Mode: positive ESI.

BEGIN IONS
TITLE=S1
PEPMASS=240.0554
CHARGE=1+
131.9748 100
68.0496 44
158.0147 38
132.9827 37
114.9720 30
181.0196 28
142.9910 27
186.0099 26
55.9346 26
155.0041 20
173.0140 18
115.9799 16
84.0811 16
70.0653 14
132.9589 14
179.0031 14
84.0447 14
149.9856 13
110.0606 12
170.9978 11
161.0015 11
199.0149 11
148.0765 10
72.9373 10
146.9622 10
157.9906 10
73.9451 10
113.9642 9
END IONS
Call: Reads as iron adduct ion (FeC9H16N2O2+). RT 1.7 min.

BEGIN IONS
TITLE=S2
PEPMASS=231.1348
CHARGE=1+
84.0806 100 C5H10N+ (C5H9NO4 lost)
85.0839 34
126.0912 28 C7H12NO+ (C3H7NO3 lost)
128.0968 16
127.0946 13
86.0873 12
86.0810 2
129.1020 1
191.1286 1
END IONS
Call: Likely N,N'-Diacetyl-lysine, CC(=O)NCCCCC(NC(C)=O)C(=O)O (C10H18N2O4, [M+H]+). RT 1.7 min.
Structure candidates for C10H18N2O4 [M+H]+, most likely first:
- 0.75 N,N'-Diacetyl-lysine, CC(=O)NCCCCC(NC(C)=O)C(=O)O
- 0.25 something else

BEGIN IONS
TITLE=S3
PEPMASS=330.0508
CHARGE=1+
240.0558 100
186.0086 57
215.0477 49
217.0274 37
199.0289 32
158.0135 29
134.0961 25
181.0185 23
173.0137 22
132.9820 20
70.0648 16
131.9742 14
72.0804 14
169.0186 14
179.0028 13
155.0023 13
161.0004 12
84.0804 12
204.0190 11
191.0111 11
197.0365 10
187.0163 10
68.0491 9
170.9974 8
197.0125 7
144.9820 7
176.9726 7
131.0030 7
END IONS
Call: Fragments with one fitting formula: 84.0804 C5H10N+, 72.0804 C4H10N+, 70.0648 C4H8N+, 68.0491 C4H6N+. Often a marker: 70.0648 (proline immonium); isomers are possible. No confident formula. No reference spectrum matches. RT 1.7 min.

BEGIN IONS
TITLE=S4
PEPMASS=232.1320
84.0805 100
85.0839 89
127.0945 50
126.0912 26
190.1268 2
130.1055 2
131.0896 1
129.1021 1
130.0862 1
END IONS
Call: Fragments with one fitting formula: 126.0912 C7H12NO+, 84.0805 C5H10N+. Often a marker: 84.0805 (lysine or pipecolate immonium); isomers are possible. No confident formula. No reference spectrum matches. RT 1.7 min.

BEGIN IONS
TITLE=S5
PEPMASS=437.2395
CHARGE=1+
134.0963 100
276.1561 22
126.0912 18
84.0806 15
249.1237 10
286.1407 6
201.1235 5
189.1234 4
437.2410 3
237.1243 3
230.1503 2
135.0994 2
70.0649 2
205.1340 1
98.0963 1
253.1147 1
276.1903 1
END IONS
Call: Fragments with one fitting formula: 134.0963 C9H12N+, 126.0912 C7H12NO+, 84.0806 C5H10N+. Ranked ion formulas (unconfirmed): C21H33N4O6+, score 0.27. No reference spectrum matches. RT 1.7 min.

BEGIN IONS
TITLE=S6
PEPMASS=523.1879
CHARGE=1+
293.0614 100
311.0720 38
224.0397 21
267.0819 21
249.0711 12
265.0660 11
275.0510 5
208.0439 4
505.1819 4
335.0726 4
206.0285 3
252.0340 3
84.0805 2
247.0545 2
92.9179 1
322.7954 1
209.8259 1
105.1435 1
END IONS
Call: Ranked ion formulas (unconfirmed): C19H31N4O13+, score 0.37. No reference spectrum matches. RT 1.7 min.

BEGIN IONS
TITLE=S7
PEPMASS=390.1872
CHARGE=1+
86.0961 100 C5H12N+
215.1393 59 C10H19N2O3+ (C6H9NO5 lost)
84.0441 28 C4H6NO+
243.1338 21 C11H19N2O4+ (C5H9NO4 lost)
148.0604 17 C5H10NO4+
259.0928 17 C10H15N2O6+ (C6H13NO2 lost)
102.0548 16 C4H8NO2+
241.0823 13 C10H13N2O5+ (C6H15NO3 lost)
130.0495 11 C5H8NO3+
134.0959 5 C9H12N+
84.0807 5 C5H10N+
110.0709 5 C5H8N3+
197.1289 5 C10H17N2O2+ (C6H11NO6 lost)
277.1029 4 C10H17N2O7+ (C6H11NO lost)
152.1068 4
70.0651 3
72.0809 3
230.9461 2
END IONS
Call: Tentatively Leu-Glu-Glu, CC(C)CC(N)C(=O)NC(CCC(=O)O)C(=O)NC(CCC(=O)O)C(=O)O or a related isomer (C16H27N3O8, [M+H]+). Likely class: Polypeptides. RT 1.7 min.
Structure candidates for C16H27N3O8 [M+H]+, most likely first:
- 0.23 Leu-Glu-Glu, CC(C)CC(N)C(=O)NC(CCC(=O)O)C(=O)NC(CCC(=O)O)C(=O)O
- 0.06 Ile-Glu-Glu, CCC(C)C(N)C(=O)NC(CCC(=O)O)C(=O)NC(CCC(=O)O)C(=O)O
- 0.71 something else

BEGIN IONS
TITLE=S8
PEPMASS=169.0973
70.0648 100 C4H8N+ pyrrolinium (proline/pyrrolidine immonium)
72.0440 12 C3H6NO+ (C5H7NO lost)
98.0597 12 C5H8NO+ (C3H5NO lost)
169.0971 9 C8H13N2O2+ precursor
96.0805 4
141.1021 2
END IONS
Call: Likely Cyclo(-Ala-Pro), CC1N=C(O)C2CCCN2C1=O (C8H12N2O2, [M+H]+). Likely class: Carboxylic acids and derivatives. RT 1.7 min.
Structure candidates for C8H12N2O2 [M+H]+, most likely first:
- 0.71 Cyclo(-Ala-Pro), CC1N=C(O)C2CCCN2C1=O
- 0.29 something else

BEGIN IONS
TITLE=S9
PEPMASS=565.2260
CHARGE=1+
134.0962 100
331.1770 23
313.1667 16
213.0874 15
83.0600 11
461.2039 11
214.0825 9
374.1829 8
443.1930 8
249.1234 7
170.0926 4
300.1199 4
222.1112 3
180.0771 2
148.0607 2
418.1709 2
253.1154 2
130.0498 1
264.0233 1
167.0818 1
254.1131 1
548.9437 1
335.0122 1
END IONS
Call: Fragments with one fitting formula: 134.0962 C9H12N+, 83.0600 C4H7N2+. No confident formula. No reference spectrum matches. RT 1.7 min.

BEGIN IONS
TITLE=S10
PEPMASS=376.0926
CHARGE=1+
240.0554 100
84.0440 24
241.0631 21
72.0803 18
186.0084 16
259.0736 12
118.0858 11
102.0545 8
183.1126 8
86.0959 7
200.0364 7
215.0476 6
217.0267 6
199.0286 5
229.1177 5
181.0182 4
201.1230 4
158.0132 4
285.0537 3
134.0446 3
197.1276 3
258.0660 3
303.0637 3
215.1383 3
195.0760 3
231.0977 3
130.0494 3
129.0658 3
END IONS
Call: Reads as iron adduct ion (FeC13H24N2O7+). RT 1.8 min.

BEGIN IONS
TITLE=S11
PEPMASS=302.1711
70.0649 100 C4H8N+
157.0969 26 C7H13N2O2+ (C6H11NO3 lost)
215.1390 21 C10H19N2O3+ (C3H5NO2 lost)
60.0443 11 C2H6NO+
72.0806 7 C4H10N+
185.0920 5 C8H13N2O3+ (C5H11NO2 lost)
84.0806 3
126.0911 1
169.1335 1
189.1233 1
186.0090 1
118.0862 1
240.0555 1
END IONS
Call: Likely Ser-Pro-Val, CC(C)C(NC(=O)C1CCCN1C(=O)C(N)CO)C(=O)O or a close isomer (C13H23N3O5, [M+H]+). Likely class: Carboxylic acids and derivatives. RT 1.8 min.
Structure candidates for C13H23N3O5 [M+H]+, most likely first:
- 0.73 Ser-Pro-Val, CC(C)C(NC(=O)C1CCCN1C(=O)C(N)CO)C(=O)O
- 0.27 something else

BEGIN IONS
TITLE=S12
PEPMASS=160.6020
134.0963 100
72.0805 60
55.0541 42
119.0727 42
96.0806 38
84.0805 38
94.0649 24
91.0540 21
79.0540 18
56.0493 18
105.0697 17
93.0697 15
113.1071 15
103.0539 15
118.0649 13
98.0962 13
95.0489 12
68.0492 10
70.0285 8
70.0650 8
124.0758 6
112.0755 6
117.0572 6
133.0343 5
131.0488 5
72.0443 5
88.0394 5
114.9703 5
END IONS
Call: No confident formula. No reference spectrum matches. RT 1.8 min.

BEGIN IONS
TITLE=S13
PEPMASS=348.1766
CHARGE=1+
86.0961 100 C5H12N+
173.1284 36 C8H17N2O2+ (C6H9NO5 lost)
136.0616 21
157.0793 20
84.0441 19 C4H6NO+
183.1129 18 C9H15N2O2+ (C5H11NO5 lost)
74.0597 16 C3H8NO+
203.1025 16 C8H15N2O4+ (C6H11NO3 lost)
187.0708 14 C7H11N2O4+ (C7H15NO3 lost)
130.0492 14 C5H8NO3+
217.0818 14 C8H13N2O5+ (C6H13NO2 lost)
134.0961 13 C9H12N+
120.0655 13 C4H10NO3+
140.0700 12 C7H10NO2+
88.0388 12 C3H6NO2+
72.0804 12 C4H10N+
189.0862 12 C7H13N2O4+ (C7H13NO3 lost)
201.1232 12 C9H17N2O3+ (C5H9NO4 lost)
231.1024 11
155.0817 10 C7H11N2O2+ (C7H15NO5 lost)
124.0392 10 C6H6NO2+
84.0806 10 C5H10N+
102.0547 9 C4H8NO2+
229.1188 8 C10H17N2O4+ (C4H9NO3 lost)
109.0756 7 C6H9N2+
70.0649 7 C4H8N+
60.0441 7 C2H6NO+
157.1330 7 C8H17N2O+ (C6H9NO6 lost)
END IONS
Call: Tentative composition C14H26N3O7+. RT 1.8 min.
Structure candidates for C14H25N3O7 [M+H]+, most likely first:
- 0.15 Ile-Asp-Thr, CCC(C)C(N)C(=O)NC(CC(=O)O)C(=O)NC(C(=O)O)C(C)O
- 0.10 Leu-Asp-Thr, CC(C)CC(N)C(=O)NC(CC(=O)O)C(=O)NC(C(=O)O)C(C)O
- 0.08 Leu-Ser-Glu, CC(C)CC(N)C(=O)NC(CO)C(=O)NC(CCC(=O)O)C(=O)O
- 0.07 Ser-Leu-Glu, CC(C)CC(NC(=O)C(N)CO)C(=O)NC(CCC(=O)O)C(=O)O
- 0.06 Leu-Thr-Asp, CC(C)CC(N)C(=O)NC(C(=O)NC(CC(=O)O)C(=O)O)C(C)O
- 0.54 something else

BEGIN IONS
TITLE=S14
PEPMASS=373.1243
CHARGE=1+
156.0654 100 C7H10NO3+
84.0441 24 C4H6NO+
134.0598 13 C8H8NO+
126.0911 11 C7H12NO+
162.0549 10 C9H8NO2+
180.0658 9 C9H10NO3+ (C6H11NO6 lost)
84.0805 9 C5H10N+
70.0648 8 C4H8N+
128.0703 7 C6H10NO2+
208.0607 6 C10H10NO4+ (C5H11NO5 lost)
198.0759 4 C9H12NO4+ (C6H9NO5 lost)
130.0497 4
226.0718 4
187.1075 3
72.0805 3
161.0919 3
96.0442 3
309.1089 2
225.0871 2
159.1125 1
213.1229 1
129.1029 1
157.0972 1
144.0648 1
201.1454 1
82.0648 1
298.7743 1
END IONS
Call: Tentative composition C15H21N2O9+. RT 1.8 min.

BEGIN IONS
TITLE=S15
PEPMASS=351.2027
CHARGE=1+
84.0805 100 C5H10N+
129.1020 34 C6H13N2O+
120.0805 18 C8H10N+
130.0496 8 C5H8NO3+
84.0443 6 C4H6NO+
156.0653 4 C7H10NO3+ (C10H17N3O lost)
351.2039 4 C17H27N4O4+ precursor
70.0648 3
147.0765 3
186.1235 3
101.1070 3
204.0978 3
141.1019 3
170.0455 3
204.1328 2
85.0645 2
235.1066 2
166.0880 2
END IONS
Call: Likely Lys-Gly-Phe, NCCCCC(N)C(=O)NCC(=O)NC(Cc1ccccc1)C(=O)O or a close isomer (C17H26N4O4, [M+H]+). Likely class: Polypeptides. RT 1.8 min.
Structure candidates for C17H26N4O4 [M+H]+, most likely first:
- 0.73 Lys-Gly-Phe, NCCCCC(N)C(=O)NCC(=O)NC(Cc1ccccc1)C(=O)O
- 0.27 something else

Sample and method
Sample origin: Amycolatopsis japonicum
Acquired on: Orbitrap ID-X
Preparation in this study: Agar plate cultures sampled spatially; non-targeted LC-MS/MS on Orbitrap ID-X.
Sample metadata: setting: agar plate
Dataset: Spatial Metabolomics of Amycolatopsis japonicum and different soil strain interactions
